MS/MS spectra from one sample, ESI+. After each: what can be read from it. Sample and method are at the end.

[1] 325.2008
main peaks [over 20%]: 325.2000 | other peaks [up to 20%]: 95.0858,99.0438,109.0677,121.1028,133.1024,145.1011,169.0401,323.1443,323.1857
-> Tentative composition C18H29O5+. The call may need more than this one scan. Retention 183 s.

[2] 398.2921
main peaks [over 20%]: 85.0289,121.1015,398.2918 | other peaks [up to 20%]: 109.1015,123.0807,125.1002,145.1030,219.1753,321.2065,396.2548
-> Ion formula C22H40NO5+; adduct and structure open. Retention 198 s.

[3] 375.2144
main peaks [over 20%]: 86.0975 [C5H12N+],140.1067 [C8H14NO+],178.1235 [C11H16NO+],214.1459 [C11H20NO3+],321.1842 [C17H25N2O4+ (loss of 3 H2O)],339.1909 [C17H27N2O5+ (loss of 2 H2O)] | other peaks [up to 20%]: 180.1397 [C11H18NO+],215.1478,323.1984,341.2090
-> C17H31N2O7+; most likely C17H30N2O7 as [M+H]+. No structure assigned. Retention 160 s.

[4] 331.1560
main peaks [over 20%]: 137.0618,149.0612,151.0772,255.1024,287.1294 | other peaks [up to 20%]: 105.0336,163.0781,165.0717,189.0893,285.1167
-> No confident formula. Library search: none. Retention 171 s.

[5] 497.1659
main peaks [over 20%]: 151.0397 [C8H7O3+],185.0826 [C9H13O4+],295.0813 [C14H15O7+] | other peaks [up to 20%]: 107.0876,109.0632,113.0617,123.0445 [C7H7O2+],152.0422,153.0555 [C8H9O3+],169.0522
-> Tentative composition C23H29O12+. Retention 182 s.
Possible structures for C23H28O12 [M+H]+ (probability): COc1cc(C(=O)OCC2OC(Oc3cc(OC)c(OC)c(OC)c3)C(O)C(O)C2O)ccc1O 0.14 | not listed 0.86

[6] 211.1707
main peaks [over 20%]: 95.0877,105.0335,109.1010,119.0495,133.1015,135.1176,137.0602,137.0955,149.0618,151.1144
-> Ion formula C13H23O2+; adduct and structure open. Much of the strong signal is not assigned to this ion. Retention 177 s.

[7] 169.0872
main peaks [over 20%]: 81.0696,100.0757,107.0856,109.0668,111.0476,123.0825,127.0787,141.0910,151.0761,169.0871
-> Ion formula C9H13O3+; adduct and structure open. Retention 167 s.

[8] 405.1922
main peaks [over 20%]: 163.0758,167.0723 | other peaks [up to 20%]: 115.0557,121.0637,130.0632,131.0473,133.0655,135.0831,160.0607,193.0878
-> C22H29O7+; most likely C22H28O7 as [M+H]+. No structure assigned. Much of the strong signal is not assigned to this ion. Retention 174 s.

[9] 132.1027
main peaks [over 20%]: 86.0970 [C5H12N+ (loss of CH2O2)],132.1025 [C6H14NO2+ (precursor)] | other peaks [up to 20%]: 84.0172,90.9018,97.0306,105.0743,113.9668,115.0525,117.0558,127.0527
-> [M+H]+ of C6H13NO2; a weak lead is Leucine, CC(C)CC(N)C(=O)O or something close to it. This scan alone may not settle the call. Retention 197 s.
Possible structures for C6H13NO2 [M+H]+ (probability): Leucine, CC(C)CC(N)C(=O)O 0.56 | Isoleucine, CCC(C)C(N)C(=O)O 0.06 | not listed 0.38

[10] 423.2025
main peaks [over 20%]: 167.0713 [C9H11O3+] | other peaks [up to 20%]: 123.0447 [C7H7O2+],161.0603 [C10H9O2+],163.0765 [C10H11O2+],168.0748,181.0873 [C10H13O3+],193.0874 [C11H13O3+],233.1184 [C14H17O3+],323.1290,355.1547 [C21H23O5+ (loss of CH8O3)]
-> [M+H]+ of C22H30O8; best candidate, uncertain: 5,5'-Dimethoxysecoisolariciresinol, COc1cc(CC(CO)C(CO)Cc2cc(OC)c(O)c(OC)c2)cc(OC)c1O. Likely class: Dibenzylbutane lignans. Retention 173 s.
Possible structures for C22H30O8 [M+H]+ (probability): 5,5'-Dimethoxysecoisolariciresinol, COc1cc(CC(CO)C(CO)Cc2cc(OC)c(O)c(OC)c2)cc(OC)c1O 0.55 | COc1cc(CC(O)C(O)CC(O)CCc2cc(OC)c(O)c(OC)c2)ccc1O 0.04 | not listed 0.41

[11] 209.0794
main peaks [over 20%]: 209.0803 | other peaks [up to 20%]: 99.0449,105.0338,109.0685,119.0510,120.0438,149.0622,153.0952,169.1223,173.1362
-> Tentative composition C9H14NaO4+. Retention 166 s.

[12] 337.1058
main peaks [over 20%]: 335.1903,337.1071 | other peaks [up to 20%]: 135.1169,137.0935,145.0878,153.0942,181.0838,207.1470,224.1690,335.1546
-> Fragments with one fitting formula: 135.1169 C10H15+. No confident formula. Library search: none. Retention 179 s.

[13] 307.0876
main peaks [over 20%]: 123.0788 [C6H9N3+•],124.0878 [C6H10N3+],307.0875 [C13H15N4O3S+ (precursor)] | other peaks [up to 20%]: 93.0338 [C6H5O+],120.0439,136.0393 [C7H6NO2+],148.0516 [C7H6N3O+],184.0069 [C7H6NO3S+],204.0464 [C9H8N4S+•],241.1107 [C13H13N4O+ (loss of H2O2S)]
-> [M+H]+ of C13H14N4O3S; a weak lead is Cc1cc(C)nc(NS(=O)(=O)c2ccc(NC=O)cc2)n1 or something close to it. Retention 167 s.
Possible structures for C13H14N4O3S [M+H]+ (probability): Cc1cc(C)nc(NS(=O)(=O)c2ccc(NC=O)cc2)n1 0.21 | formylsulfamethin, Cc1cc(NS(=O)(=O)c2ccc(NC=O)cc2)nc(C)n1 0.15 | C=Nc1ccc(S(=O)(=O)Nc2nc(C)cc(C)n2)cc1O (in silico) 0.04 | not listed 0.60

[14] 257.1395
main peaks [over 20%]: 133.0670,137.0613 [C8H9O2+],165.0902 | other peaks [up to 20%]: 103.0557 [C8H7+],105.0703 [C8H9+],123.0357,135.0799,163.0787,164.0822,185.0813 [C9H13O4+ (loss of C4H8O)]
-> [M+H]+ of C13H20O5; best candidate, uncertain: 2-[4-(3-Hydroxypropyl)-2-methoxyphenoxy]-1,3-propanediol, COc1cc(CCCO)ccc1OC(CO)CO. This scan alone may not settle the call. Retention 162 s.
Possible structures for C13H20O5 [M+H]+ (probability): 2-[4-(3-Hydroxypropyl)-2-methoxyphenoxy]-1,3-propanediol, COc1cc(CCCO)ccc1OC(CO)CO 0.57 | not listed 0.43

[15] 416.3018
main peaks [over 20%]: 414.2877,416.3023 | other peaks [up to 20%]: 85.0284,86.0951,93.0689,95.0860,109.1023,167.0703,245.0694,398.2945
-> Tentative composition C22H42NO6+. Retention 181 s.

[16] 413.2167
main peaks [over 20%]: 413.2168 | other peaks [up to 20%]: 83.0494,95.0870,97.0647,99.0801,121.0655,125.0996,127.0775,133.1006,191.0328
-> Tentative composition C19H34NaO8+. Retention 200 s.

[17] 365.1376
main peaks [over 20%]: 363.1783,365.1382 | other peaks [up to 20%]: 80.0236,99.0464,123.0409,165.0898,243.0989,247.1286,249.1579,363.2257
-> Tentative composition C20H22NaO5+. Retention 198 s.

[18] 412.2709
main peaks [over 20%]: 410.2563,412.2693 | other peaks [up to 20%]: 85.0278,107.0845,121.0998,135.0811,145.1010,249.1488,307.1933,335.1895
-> Tentative composition C22H38NO6+. Retention 197 s.

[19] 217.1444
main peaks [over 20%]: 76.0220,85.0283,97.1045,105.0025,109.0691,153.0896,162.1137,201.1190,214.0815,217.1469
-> Fragments with one fitting formula: 162.1137 C7H16NO3+, 85.0283 C4H5O2+. No confident formula. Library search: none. Retention 170 s.

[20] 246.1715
main peaks [over 20%]: 85.0290 [C4H5O2+],86.0966 [C5H12N+],187.0998,225.0716,246.1716 [C12H24NO4+ (precursor)] | other peaks [up to 20%]: 85.0644 [C5H9O+],86.0327,115.0545 [C9H7+],116.0656,211.1354
-> Tentative composition C12H24NO4+. Retention 161 s.

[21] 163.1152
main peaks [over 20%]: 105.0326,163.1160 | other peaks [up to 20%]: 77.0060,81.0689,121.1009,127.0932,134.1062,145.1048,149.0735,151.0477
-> Neutral losses: H2O to 145.1048, 2 H2O to 127.0932. No confident formula. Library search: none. Retention 197 s.

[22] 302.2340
main peaks [over 20%]: 85.0287 [C4H5O2+],243.1614 [C13H23O4+ (loss of C3H9N)],302.2347 [C16H32NO4+ (precursor)] | other peaks [up to 20%]: 99.0463,147.0829,151.0442,166.0713,188.0918 [C8H14NO4+],244.1675,256.1907 [C14H26NO3+ (loss of C2H6O)]
-> Probably CAR 9:0, C16H31NO4, as [M+H]+. Retention 195 s.

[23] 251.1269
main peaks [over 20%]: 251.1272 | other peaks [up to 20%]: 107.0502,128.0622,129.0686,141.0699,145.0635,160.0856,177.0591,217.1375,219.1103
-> Fragments with one fitting formula: 107.0502 C7H7O+. No confident formula. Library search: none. Retention 168 s.

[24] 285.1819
main peaks [over 20%]: 142.1241 [C8H16NO+],143.1251 | other peaks [up to 20%]: 86.0617,89.0622,116.0690,124.1118 [C8H14N+],147.0501,192.1432,267.1667,283.1493
-> Tentative composition C14H25N2O4+. Retention 161 s.

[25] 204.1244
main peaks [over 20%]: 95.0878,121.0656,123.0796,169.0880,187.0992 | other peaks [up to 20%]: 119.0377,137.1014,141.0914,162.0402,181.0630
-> Tentative composition C9H18NO4+. Much of the strong signal is not assigned to this ion. Retention 169 s.

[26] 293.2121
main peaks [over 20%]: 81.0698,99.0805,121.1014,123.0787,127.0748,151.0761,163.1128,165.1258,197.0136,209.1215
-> Tentative composition C18H29O3+. Retention 199 s.

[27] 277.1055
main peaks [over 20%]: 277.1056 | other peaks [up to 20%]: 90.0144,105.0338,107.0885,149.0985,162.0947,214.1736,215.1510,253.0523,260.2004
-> No confident formula. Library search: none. Retention 189 s.

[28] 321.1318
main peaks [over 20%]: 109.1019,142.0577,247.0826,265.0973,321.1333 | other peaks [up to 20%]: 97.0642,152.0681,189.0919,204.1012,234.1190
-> Fragments with one fitting formula: 109.1019 C8H13+. No confident formula. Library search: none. Retention 192 s.

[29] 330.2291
main peaks [over 20%]: 109.1028,149.0605 [C9H9O2+],330.2302 [C17H32NO5+ (precursor)] | other peaks [up to 20%]: 99.0444 [C5H7O2+],105.0338 [C7H5O+],127.1122 [C8H15O+],146.1050,150.0674 [C9H10O2+•],151.0774,301.0983
-> Tentative composition C17H32NO5+. Retention 184 s.

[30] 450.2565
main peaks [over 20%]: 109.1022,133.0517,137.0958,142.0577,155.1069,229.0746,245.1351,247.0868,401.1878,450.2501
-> Fragments with one fitting formula: 109.1022 C8H13+. No confident formula. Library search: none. Retention 193 s.

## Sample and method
Sample origin: Homo sapiens
Mass spectrometer: maXis
Study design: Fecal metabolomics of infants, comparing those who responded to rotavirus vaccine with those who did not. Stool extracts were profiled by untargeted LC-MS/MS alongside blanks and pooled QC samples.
Run details: treatment: antibiotic use: <1 week; clinical group: rotavirus vaccine non-responder; extract: 90% ethanol; cesarean delivery: No; material: stool
Study: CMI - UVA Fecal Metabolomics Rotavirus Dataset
Tags: CMI, GNPS, Fecal, Metabolomics
